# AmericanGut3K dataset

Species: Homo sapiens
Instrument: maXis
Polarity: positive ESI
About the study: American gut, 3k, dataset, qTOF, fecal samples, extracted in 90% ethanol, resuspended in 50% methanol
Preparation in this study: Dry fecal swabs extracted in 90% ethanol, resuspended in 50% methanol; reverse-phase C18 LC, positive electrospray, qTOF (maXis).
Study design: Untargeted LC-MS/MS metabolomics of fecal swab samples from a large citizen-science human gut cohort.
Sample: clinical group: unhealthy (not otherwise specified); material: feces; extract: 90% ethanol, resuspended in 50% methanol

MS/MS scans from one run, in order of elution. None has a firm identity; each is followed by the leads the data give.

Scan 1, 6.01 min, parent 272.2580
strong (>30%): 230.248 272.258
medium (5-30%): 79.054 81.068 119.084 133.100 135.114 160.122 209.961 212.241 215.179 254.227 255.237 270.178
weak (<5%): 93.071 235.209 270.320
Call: Best ion formula, uncertain: C16H34NO2+.

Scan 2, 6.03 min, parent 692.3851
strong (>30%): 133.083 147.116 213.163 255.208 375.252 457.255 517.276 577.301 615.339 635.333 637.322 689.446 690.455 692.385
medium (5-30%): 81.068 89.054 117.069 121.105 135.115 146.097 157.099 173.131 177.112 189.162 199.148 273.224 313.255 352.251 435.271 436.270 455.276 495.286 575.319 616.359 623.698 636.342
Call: Best ion formula, uncertain: C33H58NO14+. A better scan would help confirm this.

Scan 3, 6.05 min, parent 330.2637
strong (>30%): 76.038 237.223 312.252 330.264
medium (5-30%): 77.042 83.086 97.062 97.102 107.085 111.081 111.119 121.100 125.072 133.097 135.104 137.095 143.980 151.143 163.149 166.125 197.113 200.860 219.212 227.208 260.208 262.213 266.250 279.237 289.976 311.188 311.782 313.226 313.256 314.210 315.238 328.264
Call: The ion is C18H36NO4+. A better scan would help confirm this.

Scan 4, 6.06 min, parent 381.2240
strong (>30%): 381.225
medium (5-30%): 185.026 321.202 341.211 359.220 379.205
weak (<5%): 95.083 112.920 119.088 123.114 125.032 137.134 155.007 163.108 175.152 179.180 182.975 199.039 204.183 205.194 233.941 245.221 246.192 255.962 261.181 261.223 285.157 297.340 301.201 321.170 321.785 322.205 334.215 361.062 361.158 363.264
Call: Best ion formula, uncertain: C19H34NaO6+.

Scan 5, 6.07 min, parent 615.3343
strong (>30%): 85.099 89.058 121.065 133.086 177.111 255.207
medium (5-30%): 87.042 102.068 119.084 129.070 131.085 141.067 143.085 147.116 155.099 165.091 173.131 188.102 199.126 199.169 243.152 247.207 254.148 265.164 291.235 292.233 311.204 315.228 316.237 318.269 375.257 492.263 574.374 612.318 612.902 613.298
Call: Best ion formula, uncertain: C31H51O12+. A better scan would help confirm this.

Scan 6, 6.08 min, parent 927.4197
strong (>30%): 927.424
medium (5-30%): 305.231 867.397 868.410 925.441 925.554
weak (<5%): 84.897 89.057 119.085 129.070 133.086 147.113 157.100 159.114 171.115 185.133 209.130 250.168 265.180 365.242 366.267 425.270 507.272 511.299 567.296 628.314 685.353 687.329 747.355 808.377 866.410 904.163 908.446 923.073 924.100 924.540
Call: Neutral losses: C2H4O2 to 867.397. Fragments with one fitting formula: 171.115 C13H15+, 157.100 C12H13+, 133.086 C6H13O3+, 129.070 C10H9+, 119.085 C9H11+. No confident formula. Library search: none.

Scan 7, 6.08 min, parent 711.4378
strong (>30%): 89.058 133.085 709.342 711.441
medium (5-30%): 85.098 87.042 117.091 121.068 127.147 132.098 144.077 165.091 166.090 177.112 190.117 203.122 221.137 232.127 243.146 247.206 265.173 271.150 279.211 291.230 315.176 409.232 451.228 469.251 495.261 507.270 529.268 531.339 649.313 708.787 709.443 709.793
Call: Fragments with one fitting formula: 127.147 C9H19+, 117.091 C6H13O2+. No confident formula. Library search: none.

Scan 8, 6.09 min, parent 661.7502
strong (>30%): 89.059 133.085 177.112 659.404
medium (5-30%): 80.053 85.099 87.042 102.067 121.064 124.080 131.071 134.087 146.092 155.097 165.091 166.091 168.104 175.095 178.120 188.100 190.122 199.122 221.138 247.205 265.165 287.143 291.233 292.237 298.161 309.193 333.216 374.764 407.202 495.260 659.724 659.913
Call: Fragments with one fitting formula: 146.092 C5H12N3O2+, 133.085 C6H13O3+, 121.064 C8H9O+, 89.059 C4H9O2+. Commonly read as 133.085 (polyethylene glycol unit), 89.059 (polyethylene glycol unit), though other structures fit. No confident formula. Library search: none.
